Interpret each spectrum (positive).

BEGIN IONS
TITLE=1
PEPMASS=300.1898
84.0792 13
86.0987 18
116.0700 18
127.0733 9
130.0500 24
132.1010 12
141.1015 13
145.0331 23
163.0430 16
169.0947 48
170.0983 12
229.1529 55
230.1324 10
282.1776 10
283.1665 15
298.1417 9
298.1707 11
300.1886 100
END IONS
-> Tentative composition C14H26N3O4+. This scan alone may not settle the call. Eluted at 1.9 min.

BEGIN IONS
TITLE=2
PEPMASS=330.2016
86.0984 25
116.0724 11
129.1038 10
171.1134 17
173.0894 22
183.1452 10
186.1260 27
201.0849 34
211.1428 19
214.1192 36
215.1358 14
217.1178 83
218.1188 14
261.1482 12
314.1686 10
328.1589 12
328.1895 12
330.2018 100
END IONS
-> Tentative composition C15H28N3O5+. Estimated probability 0.73. Eluted at 1.8 min.
Peaks: 330.2018: C15H28N3O5+ (precursor) | 314.1686: C14H24N3O5+ | 217.1178: C9H17N2O4+ | 214.1192: C9H16N3O3+ | 211.1428: C11H19N2O2+ | 201.0849: C8H13N2O4+ | 186.1260: C13H16N+ | 171.1134: C8H15N2O2+
Candidates for C15H27N3O5 [M+H]+, with the chance of each: 21% Leu-Pro-Thr, CC(C)CC(N)C(=O)N1CCCC1C(=O)NC(C(=O)O)C(C)O | 11% Ile-Pro-Thr, CCC(C)C(N)C(=O)N1CCCC1C(=O)NC(C(=O)O)C(C)O | 5% Ile-Thr-Pro, CCC(C)C(N)C(=O)NC(C(=O)N1CCCC1C(=O)O)C(C)O | 63% not listed

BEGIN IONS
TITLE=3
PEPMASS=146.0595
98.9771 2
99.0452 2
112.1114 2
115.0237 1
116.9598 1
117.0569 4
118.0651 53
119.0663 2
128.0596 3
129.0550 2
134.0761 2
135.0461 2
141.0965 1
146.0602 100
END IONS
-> Ion formula C9H8NO+; adduct and structure open. This scan alone may not settle the call. Estimated probability 0.98. Eluted at 1.8 min.
Peaks: 146.0602: C9H8NO+ (precursor) | 118.0651: C8H8N+

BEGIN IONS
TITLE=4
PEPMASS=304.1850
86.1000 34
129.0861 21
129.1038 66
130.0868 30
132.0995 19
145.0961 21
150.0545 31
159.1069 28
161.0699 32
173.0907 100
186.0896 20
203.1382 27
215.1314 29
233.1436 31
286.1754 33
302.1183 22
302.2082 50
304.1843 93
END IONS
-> Tentative composition C13H26N3O5+. This scan alone may not settle the call. Eluted at 1.9 min.

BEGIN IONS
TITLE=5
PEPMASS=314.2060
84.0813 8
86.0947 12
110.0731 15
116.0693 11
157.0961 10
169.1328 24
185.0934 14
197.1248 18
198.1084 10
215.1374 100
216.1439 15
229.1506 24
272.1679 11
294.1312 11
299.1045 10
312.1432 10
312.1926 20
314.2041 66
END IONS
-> Ion C15H28N3O4+, likely [M+H]+ of C15H27N3O4; structure open. This scan alone may not settle the call. Estimated probability 0.75. Eluted at 1.9 min.
Peaks: 314.2041: C15H28N3O4+ (precursor) | 215.1374: C10H19N2O3+ | 185.0934: C8H13N2O3+ | 169.1328: C9H17N2O+ | 157.0961: C7H13N2O2+ | 116.0693: C5H10NO2+ | 86.0947: C5H12N+ | 84.0813: C5H10N+

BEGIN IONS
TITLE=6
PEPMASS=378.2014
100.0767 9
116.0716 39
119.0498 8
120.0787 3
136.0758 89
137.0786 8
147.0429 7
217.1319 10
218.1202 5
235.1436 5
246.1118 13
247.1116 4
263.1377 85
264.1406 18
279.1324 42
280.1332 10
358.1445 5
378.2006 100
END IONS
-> Tentatively Val-Tyr-Pro, CC(C)C(N)C(=O)NC(Cc1ccc(O)cc1)C(=O)N1CCCC1C(=O)O or a related isomer (C19H27N3O5, [M+H]+). Estimated probability 0.52. Eluted at 1.9 min.
Peaks: 378.2006: C19H28N3O5+ (precursor) | 279.1324: C14H19N2O4+ | 263.1377: C14H19N2O3+ | 247.1116: C18H15O+ | 246.1118: C14H16NO3+ | 235.1436: C13H19N2O2+ | 217.1319: C13H17N2O+ | 147.0429: C9H7O2+ | 136.0758: C8H10NO+ | 119.0498: C8H7O+ | 116.0716: C5H10NO2+ | 100.0767: C5H10NO+
Candidates for C19H27N3O5 [M+H]+, with the chance of each: 13% Val-Tyr-Pro, CC(C)C(N)C(=O)NC(Cc1ccc(O)cc1)C(=O)N1CCCC1C(=O)O | 11% NCCCCC(=O)NC(Cc1ccc(O)cc1)C(=O)N1CCCC1C(=O)O (in silico) | 7% Tyr-Val-Pro, CC(C)C(NC(=O)C(N)Cc1ccc(O)cc1)C(=O)N1CCCC1C(=O)O | 69% not listed

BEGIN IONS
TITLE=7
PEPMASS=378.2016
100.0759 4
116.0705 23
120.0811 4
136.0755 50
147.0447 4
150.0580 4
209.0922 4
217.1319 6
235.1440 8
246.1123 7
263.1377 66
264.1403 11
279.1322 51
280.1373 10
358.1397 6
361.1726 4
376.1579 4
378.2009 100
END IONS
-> Tentatively Val-Tyr-Pro, CC(C)C(N)C(=O)NC(Cc1ccc(O)cc1)C(=O)N1CCCC1C(=O)O or a related isomer (C19H27N3O5, [M+H]+). Likely class: Carboxylic acids and derivatives. Estimated probability 0.52. Eluted at 1.9 min.
Peaks: 378.2009: C19H28N3O5+ (precursor) | 361.1726: C19H25N2O5+ | 279.1322: C14H19N2O4+ | 263.1377: C14H19N2O3+ | 246.1123: C14H16NO3+ | 235.1440: C13H19N2O2+ | 217.1319: C13H17N2O+ | 209.0922: C10H13N2O3+ | 147.0447: C9H7O2+ | 136.0755: C8H10NO+ | 120.0811: C8H10N+ | 116.0705: C5H10NO2+ | 100.0759: C5H10NO+
Candidates for C19H27N3O5 [M+H]+, with the chance of each: 13% Val-Tyr-Pro, CC(C)C(N)C(=O)NC(Cc1ccc(O)cc1)C(=O)N1CCCC1C(=O)O | 11% NCCCCC(=O)NC(Cc1ccc(O)cc1)C(=O)N1CCCC1C(=O)O (in silico) | 7% Tyr-Val-Pro, CC(C)C(NC(=O)C(N)Cc1ccc(O)cc1)C(=O)N1CCCC1C(=O)O | 69% not listed

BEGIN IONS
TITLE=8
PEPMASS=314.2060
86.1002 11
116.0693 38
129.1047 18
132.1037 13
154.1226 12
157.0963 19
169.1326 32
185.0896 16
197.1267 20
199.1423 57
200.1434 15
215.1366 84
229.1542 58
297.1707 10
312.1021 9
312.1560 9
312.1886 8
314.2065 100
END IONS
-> Ion formula C15H28N3O4+; adduct and structure open. This scan alone may not settle the call. Estimated probability 0.97. Eluted at 1.9 min.
Peaks: 314.2065: C15H28N3O4+ (precursor) | 229.1542: C11H21N2O3+ | 215.1366: C10H19N2O3+ | 199.1423: C10H19N2O2+ | 197.1267: C10H17N2O2+ | 185.0896: C8H13N2O3+ | 169.1326: C9H17N2O+ | 157.0963: C7H13N2O2+ | 154.1226: C9H16NO+ | 116.0693: C5H10NO2+

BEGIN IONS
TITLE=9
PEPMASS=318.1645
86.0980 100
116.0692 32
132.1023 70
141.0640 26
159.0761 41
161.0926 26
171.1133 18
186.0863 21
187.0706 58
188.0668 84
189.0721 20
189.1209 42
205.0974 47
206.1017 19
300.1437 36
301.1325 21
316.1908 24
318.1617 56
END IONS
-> Ion C13H24N3O6+, likely [M+H]+ of C13H23N3O6; structure open. This scan alone may not settle the call. Estimated probability 0.92. Eluted at 1.8 min.
Peaks: 318.1617: C13H24N3O6+ (precursor) | 205.0974: C11H13N2O2+ | 189.1209: C8H17N2O3+ | 188.0668: C6H10N3O4+ | 187.0706: C7H11N2O4+ | 186.0863: C7H12N3O3+ | 171.1133: C8H15N2O2+ | 161.0926: C6H13N2O3+ | 159.0761: C6H11N2O3+ | 141.0640: C6H9N2O2+ | 132.1023: C6H14NO2+ | 116.0692: C5H10NO2+

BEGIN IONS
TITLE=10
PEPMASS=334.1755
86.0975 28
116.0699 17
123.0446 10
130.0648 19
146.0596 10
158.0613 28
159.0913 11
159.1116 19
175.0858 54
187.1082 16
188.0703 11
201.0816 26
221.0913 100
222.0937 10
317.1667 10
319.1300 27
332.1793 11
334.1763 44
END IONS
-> By mass alone: 116.0699 C5H10NO2+, 86.0975 C5H12N+. Commonly read as 86.0975 (leucine or isoleucine immonium), though other structures fit. Ranked ion formulas (unconfirmed): C17H24N3O4+ (74% of fragment height). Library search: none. Eluted at 1.8 min.

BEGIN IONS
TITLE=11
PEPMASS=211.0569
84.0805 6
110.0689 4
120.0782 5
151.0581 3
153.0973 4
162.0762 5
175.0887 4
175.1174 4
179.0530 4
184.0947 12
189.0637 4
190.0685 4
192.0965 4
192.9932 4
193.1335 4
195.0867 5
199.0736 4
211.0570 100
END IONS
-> Formula: undetermined. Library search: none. Eluted at 1.8 min.

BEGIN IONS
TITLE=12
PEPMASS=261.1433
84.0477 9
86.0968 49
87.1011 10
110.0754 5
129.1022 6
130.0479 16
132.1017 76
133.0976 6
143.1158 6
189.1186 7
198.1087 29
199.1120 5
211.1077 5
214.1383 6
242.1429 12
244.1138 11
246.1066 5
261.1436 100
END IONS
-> Tentatively gamma-Glutamylleucine, CC(C)CC(NC(=O)CCC(N)C(=O)O)C(=O)O or a related isomer (C11H20N2O5, [M+H]+). Likely class: Carboxylic acids and derivatives. This scan alone may not settle the call. Estimated probability 0.51. Eluted at 1.8 min.
Peaks: 261.1436: C11H21N2O5+ (precursor) | 211.1077: C10H15N2O3+ | 143.1158: C7H15N2O+ | 133.0976: C5H13N2O2+ | 132.1017: C6H14NO2+ | 130.0479: C5H8NO3+ | 129.1022: C6H13N2O+ | 86.0968: C5H12N+
Candidates for C11H20N2O5 [M+H]+, with the chance of each: 26% gamma-Glutamylleucine, CC(C)CC(NC(=O)CCC(N)C(=O)O)C(=O)O | 17% gamma-Glu-Ile, CCC(C)C(NC(=O)CCC(N)C(=O)O)C(=O)O | 5% 2-[[(4S)-4-amino-4-carboxybutanoyl]amino]hexanoic acid, CCCCC(NC(=O)CCC(N)C(=O)O)C(=O)O | 52% not listed

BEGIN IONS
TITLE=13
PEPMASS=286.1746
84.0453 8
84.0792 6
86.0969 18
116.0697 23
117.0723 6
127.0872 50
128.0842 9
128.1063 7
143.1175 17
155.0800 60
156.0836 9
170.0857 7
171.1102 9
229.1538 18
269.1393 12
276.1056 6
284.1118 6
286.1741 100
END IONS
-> Ion C13H24N3O4+, likely [M+H]+ of C13H23N3O4; structure open. This scan alone may not settle the call. Estimated probability 0.90. Eluted at 1.9 min.
Peaks: 286.1741: C13H24N3O4+ (precursor) | 229.1538: C11H21N2O3+ | 155.0800: C7H11N2O2+ | 143.1175: C7H15N2O+ | 128.1063: C7H14NO+ | 127.0872: C6H11N2O+ | 116.0697: C5H10NO2+ | 86.0969: C5H12N+ | 84.0792: C5H10N+ | 84.0453: C4H6NO+
Candidates for C13H23N3O4 [M+H]+, with the chance of each: 5% Gly-Leu-Pro, CC(C)CC(NC(=O)CN)C(=O)N1CCCC1C(=O)O | 3% CC(C)CC(N)C(=O)NCC(=O)N1CCCC1C(=O)O | 3% Gly-Ile-Pro, CCC(C)C(NC(=O)CN)C(=O)N1CCCC1C(=O)O | 89% not listed

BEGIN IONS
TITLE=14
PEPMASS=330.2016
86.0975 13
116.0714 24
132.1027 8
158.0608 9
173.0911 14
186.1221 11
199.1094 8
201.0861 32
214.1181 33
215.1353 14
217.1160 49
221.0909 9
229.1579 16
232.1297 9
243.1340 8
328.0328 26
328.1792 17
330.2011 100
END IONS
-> Ion C15H28N3O5+, likely [M+H]+ of C15H27N3O5; structure open. This scan alone may not settle the call. Estimated probability 0.75. Eluted at 1.8 min.
Peaks: 330.2011: C15H28N3O5+ (precursor) | 243.1340: C11H19N2O4+ | 232.1297: C9H18N3O4+ | 217.1160: C9H17N2O4+ | 214.1181: C9H16N3O3+ | 201.0861: C8H13N2O4+ | 186.1221: C8H16N3O2+ | 173.0911: C7H13N2O3+ | 158.0608: C10H8NO+ | 132.1027: C6H14NO2+ | 116.0714: C5H10NO2+ | 86.0975: C5H12N+
Candidates for C15H27N3O5 [M+H]+, with the chance of each: 17% Thr-Pro-Ile, CCC(C)C(NC(=O)C1CCCN1C(=O)C(N)C(C)O)C(=O)O | 15% Ile-Pro-Thr, CCC(C)C(N)C(=O)N1CCCC1C(=O)NC(C(=O)O)C(C)O | 9% Leu-Pro-Thr, CC(C)CC(N)C(=O)N1CCCC1C(=O)NC(C(=O)O)C(C)O | 5% Thr-Pro-Leu, CC(C)CC(NC(=O)C1CCCN1C(=O)C(N)C(C)O)C(=O)O | 54% not listed

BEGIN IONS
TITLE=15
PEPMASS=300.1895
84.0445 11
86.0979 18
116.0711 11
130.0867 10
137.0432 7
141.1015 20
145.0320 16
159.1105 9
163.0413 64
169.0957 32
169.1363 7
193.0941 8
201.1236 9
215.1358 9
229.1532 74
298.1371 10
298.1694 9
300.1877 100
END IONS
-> Tentative composition C14H26N3O4+. Estimated probability 0.58. Eluted at 1.9 min.
Peaks: 300.1877: C14H26N3O4+ (precursor) | 229.1532: C11H21N2O3+ | 201.1236: C9H17N2O3+ | 169.0957: C8H13N2O2+ | 141.1015: C7H13N2O+ | 130.0867: C6H12NO2+ | 116.0711: C5H10NO2+ | 86.0979: C5H12N+ | 84.0445: C4H6NO+
Candidates for C14H25N3O4 [M+H]+, with the chance of each: 25% Ala-Pro-Ile, CCC(C)C(NC(=O)C1CCCN1C(=O)C(C)N)C(=O)O | 12% Ala-Pro-Leu, CC(C)CC(NC(=O)C1CCCN1C(=O)C(C)N)C(=O)O | 63% not listed

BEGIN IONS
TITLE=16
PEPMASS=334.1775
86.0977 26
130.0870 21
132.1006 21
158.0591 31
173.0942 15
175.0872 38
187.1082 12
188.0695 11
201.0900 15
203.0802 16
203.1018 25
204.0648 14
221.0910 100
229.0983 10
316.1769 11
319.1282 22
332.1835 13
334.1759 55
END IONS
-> Tentative composition C17H24N3O4+. This scan alone may not settle the call. Estimated probability 0.73. Eluted at 1.8 min.
Peaks: 334.1759: C17H24N3O4+ (precursor) | 229.0983: C13H13N2O2+ | 221.0910: C11H13N2O3+ | 204.0648: C11H10NO3+ | 203.1018: C8H15N2O4+ | 203.0802: C11H11N2O2+ | 201.0900: C13H13O2+ | 188.0695: C11H10NO2+ | 187.1082: C8H15N2O3+ | 175.0872: C10H11N2O+ | 158.0591: C10H8NO+ | 132.1006: C6H14NO2+ | 130.0870: C6H12NO2+ | 86.0977: C5H12N+

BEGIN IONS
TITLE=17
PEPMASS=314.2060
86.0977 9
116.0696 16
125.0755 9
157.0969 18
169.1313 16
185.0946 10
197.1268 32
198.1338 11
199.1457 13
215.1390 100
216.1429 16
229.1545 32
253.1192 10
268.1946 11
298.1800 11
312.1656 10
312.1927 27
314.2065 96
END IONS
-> Ion C15H28N3O4+, likely [M+H]+ of C15H27N3O4; structure open. This scan alone may not settle the call. Estimated probability 0.72. Eluted at 1.9 min.
Peaks: 314.2065: C15H28N3O4+ (precursor) | 229.1545: C11H21N2O3+ | 215.1390: C10H19N2O3+ | 199.1457: C10H19N2O2+ | 197.1268: C10H17N2O2+ | 185.0946: C13H13O+ | 169.1313: C9H17N2O+ | 157.0969: C7H13N2O2+ | 116.0696: C5H10NO2+ | 86.0977: C5H12N+

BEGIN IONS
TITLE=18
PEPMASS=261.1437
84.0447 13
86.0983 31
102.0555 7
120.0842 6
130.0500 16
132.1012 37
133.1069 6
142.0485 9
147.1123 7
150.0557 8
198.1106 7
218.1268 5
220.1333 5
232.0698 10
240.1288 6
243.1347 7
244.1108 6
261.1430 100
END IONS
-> Tentatively gamma-Glutamylleucine, CC(C)CC(NC(=O)CCC(N)C(=O)O)C(=O)O or a related isomer (C11H20N2O5, [M+H]+). Likely class: Carboxylic acids and derivatives. Estimated probability 0.58. Eluted at 1.9 min.
Peaks: 261.1430: C11H21N2O5+ (precursor) | 243.1347: C11H19N2O4+ | 198.1106: C10H16NO3+ | 150.0557: C8H8NO2+ | 147.1123: C6H15N2O2+ | 142.0485: C6H8NO3+ | 132.1012: C6H14NO2+ | 130.0500: C5H8NO3+ | 102.0555: C4H8NO2+ | 84.0447: C4H6NO+
Candidates for C11H20N2O5 [M+H]+, with the chance of each: 35% gamma-Glutamylleucine, CC(C)CC(NC(=O)CCC(N)C(=O)O)C(=O)O | 20% gamma-Glu-Ile, CCC(C)C(NC(=O)CCC(N)C(=O)O)C(=O)O | 5% Glu-Leu, CC(C)CC(NC(=O)C(N)CCC(=O)O)C(=O)O | 40% not listed

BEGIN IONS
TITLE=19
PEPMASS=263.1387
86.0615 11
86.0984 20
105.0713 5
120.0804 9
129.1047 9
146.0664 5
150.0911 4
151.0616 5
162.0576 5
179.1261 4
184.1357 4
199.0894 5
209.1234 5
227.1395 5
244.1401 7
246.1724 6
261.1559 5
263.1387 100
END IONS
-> Tentative composition C11H23N2O3S+. This scan alone may not settle the call. Eluted at 1.9 min.

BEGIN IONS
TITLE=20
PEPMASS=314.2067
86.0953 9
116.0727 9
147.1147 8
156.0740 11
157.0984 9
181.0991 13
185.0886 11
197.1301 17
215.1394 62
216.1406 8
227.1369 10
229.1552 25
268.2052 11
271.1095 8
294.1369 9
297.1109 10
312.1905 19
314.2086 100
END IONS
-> Tentative composition C15H28N3O4+. Estimated probability 0.61. Eluted at 1.8 min.
Peaks: 314.2086: C15H28N3O4+ (precursor) | 229.1552: C11H21N2O3+ | 227.1369: C11H19N2O3+ | 215.1394: C10H19N2O3+ | 181.0991: C14H13+ | 157.0984: C7H13N2O2+ | 147.1147: C11H15+ | 86.0953: C5H12N+
Candidates for C15H27N3O4 [M+H]+, with the chance of each: 17% Val-Pro-Val, CC(C)C(N)C(=O)N1CCCC1C(=O)NC(C(=O)O)C(C)C | 83% not listed

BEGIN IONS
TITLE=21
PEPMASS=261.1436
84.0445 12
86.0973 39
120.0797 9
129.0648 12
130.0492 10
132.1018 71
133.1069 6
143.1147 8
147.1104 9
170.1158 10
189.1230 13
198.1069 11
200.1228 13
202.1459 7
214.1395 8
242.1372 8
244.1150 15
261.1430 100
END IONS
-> Tentatively gamma-Glutamylleucine, CC(C)CC(NC(=O)CCC(N)C(=O)O)C(=O)O or a related isomer (C11H20N2O5, [M+H]+). Estimated probability 0.58. Eluted at 1.8 min.
Peaks: 261.1430: C11H21N2O5+ (precursor) | 244.1150: C11H18NO5+ | 189.1230: C8H17N2O3+ | 170.1158: C9H16NO2+ | 132.1018: C6H14NO2+ | 130.0492: C5H8NO3+ | 129.0648: C5H9N2O2+ | 120.0797: C8H10N+ | 86.0973: C5H12N+ | 84.0445: C4H6NO+
Candidates for C11H20N2O5 [M+H]+, with the chance of each: 32% gamma-Glutamylleucine, CC(C)CC(NC(=O)CCC(N)C(=O)O)C(=O)O | 27% gamma-Glu-Ile, CCC(C)C(NC(=O)CCC(N)C(=O)O)C(=O)O | 8% 2-[[(4S)-4-amino-4-carboxybutanoyl]amino]hexanoic acid, CCCCC(NC(=O)CCC(N)C(=O)O)C(=O)O | 33% not listed

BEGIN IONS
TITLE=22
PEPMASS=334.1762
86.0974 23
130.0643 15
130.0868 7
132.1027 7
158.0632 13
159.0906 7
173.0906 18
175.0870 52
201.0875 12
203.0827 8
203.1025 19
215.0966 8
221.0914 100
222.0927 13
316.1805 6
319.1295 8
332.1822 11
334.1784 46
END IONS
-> Ion C17H24N3O4+, likely [M+H]+ of C17H23N3O4; structure open. This scan alone may not settle the call. Estimated probability 0.71. Eluted at 1.8 min.
Peaks: 334.1784: C17H24N3O4+ (precursor) | 221.0914: C11H13N2O3+ | 203.1025: C8H15N2O4+ | 203.0827: C11H11N2O2+ | 201.0875: C8H13N2O4+ | 175.0870: C10H11N2O+ | 173.0906: C7H13N2O3+ | 159.0906: C10H11N2+ | 132.1027: C6H14NO2+ | 130.0868: C6H12NO2+ | 130.0643: C9H8N+ | 86.0974: C5H12N+

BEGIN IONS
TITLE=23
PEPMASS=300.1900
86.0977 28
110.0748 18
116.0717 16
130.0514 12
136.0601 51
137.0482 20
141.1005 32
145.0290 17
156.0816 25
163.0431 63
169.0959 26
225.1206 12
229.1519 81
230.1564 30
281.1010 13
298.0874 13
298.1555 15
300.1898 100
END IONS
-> Ion C14H26N3O4+, likely [M+H]+ of C14H25N3O4; structure open. This scan alone may not settle the call. Estimated probability 0.92. Eluted at 1.9 min.
Peaks: 300.1898: C14H26N3O4+ (precursor) | 229.1519: C11H21N2O3+ | 225.1206: C11H17N2O3+ | 169.0959: C8H13N2O2+ | 156.0816: C11H10N+ | 145.0290: C9H5O2+ | 141.1005: C7H13N2O+ | 136.0601: C4H10NO4+ | 116.0717: C5H10NO2+ | 86.0977: C5H12N+
Candidates for C14H25N3O4 [M+H]+, with the chance of each: 9% Ala-Pro-Ile, CCC(C)C(NC(=O)C1CCCN1C(=O)C(C)N)C(=O)O | 4% Ala-Pro-Leu, CC(C)CC(NC(=O)C1CCCN1C(=O)C(C)N)C(=O)O | 87% not listed

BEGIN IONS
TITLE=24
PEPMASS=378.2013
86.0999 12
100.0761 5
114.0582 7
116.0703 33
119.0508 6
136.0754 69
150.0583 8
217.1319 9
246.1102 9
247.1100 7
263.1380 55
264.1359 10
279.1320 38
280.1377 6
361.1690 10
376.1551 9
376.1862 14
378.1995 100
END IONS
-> Tentatively Val-Tyr-Pro, CC(C)C(N)C(=O)NC(Cc1ccc(O)cc1)C(=O)N1CCCC1C(=O)O or a related isomer (C19H27N3O5, [M+H]+). Estimated probability 0.52. Eluted at 1.9 min.
Peaks: 378.1995: C19H28N3O5+ (precursor) | 279.1320: C14H19N2O4+ | 263.1380: C14H19N2O3+ | 247.1100: C18H15O+ | 217.1319: C13H17N2O+ | 136.0754: C8H10NO+ | 116.0703: C5H10NO2+ | 100.0761: C5H10NO+
Candidates for C19H27N3O5 [M+H]+, with the chance of each: 13% Val-Tyr-Pro, CC(C)C(N)C(=O)NC(Cc1ccc(O)cc1)C(=O)N1CCCC1C(=O)O | 11% NCCCCC(=O)NC(Cc1ccc(O)cc1)C(=O)N1CCCC1C(=O)O (in silico) | 7% Tyr-Val-Pro, CC(C)C(NC(=O)C(N)Cc1ccc(O)cc1)C(=O)N1CCCC1C(=O)O | 69% not listed

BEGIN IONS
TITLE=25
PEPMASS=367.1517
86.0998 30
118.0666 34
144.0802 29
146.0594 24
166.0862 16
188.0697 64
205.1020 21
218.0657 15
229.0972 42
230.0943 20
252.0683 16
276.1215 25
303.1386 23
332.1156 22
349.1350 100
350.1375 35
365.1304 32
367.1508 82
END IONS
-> Ion C17H23N2O7+, likely [M+H]+ of C17H22N2O7; structure open. This scan alone may not settle the call. Estimated probability 0.72. Eluted at 1.7 min.
Peaks: 367.1508: C17H23N2O7+ (precursor) | 349.1350: C17H21N2O6+ | 332.1156: C17H18NO6+ | 276.1215: C15H18NO4+ | 229.0972: C13H13N2O2+ | 218.0657: C8H12NO6+ | 205.1020: C16H13+ | 188.0697: C11H10NO2+ | 166.0862: C9H12NO2+ | 146.0594: C9H8NO+ | 144.0802: C10H10N+
Candidates for C17H22N2O7 [M+H]+, with the chance of each: 30% 1-beta-D-Glucopyranosyl-L-tryptophan, NC(Cc1cn(C2OC(CO)C(O)C(O)C2O)c2ccccc12)C(=O)O | 70% not listed

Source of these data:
Source: Mus musculus
Acquired on: maXis
Preparation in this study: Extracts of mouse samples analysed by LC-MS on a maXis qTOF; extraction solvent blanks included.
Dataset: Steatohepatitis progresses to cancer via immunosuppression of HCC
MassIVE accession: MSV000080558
